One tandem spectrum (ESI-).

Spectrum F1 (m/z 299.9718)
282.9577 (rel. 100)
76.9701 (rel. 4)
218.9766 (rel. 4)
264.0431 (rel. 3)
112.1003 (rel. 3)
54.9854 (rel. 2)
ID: Reads as inorganic or metal-containing ion. A better scan would help confirm this. tR 10.2 min. Collision energy 77.

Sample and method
Organism or sample type: Mus musculus
Instrument: Thermo orbitrap exploris 240
Treatment: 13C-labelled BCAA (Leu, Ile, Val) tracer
Genotype: control (empty vector)
Material: differentiated brown adipocytes
Time: 2 h
Run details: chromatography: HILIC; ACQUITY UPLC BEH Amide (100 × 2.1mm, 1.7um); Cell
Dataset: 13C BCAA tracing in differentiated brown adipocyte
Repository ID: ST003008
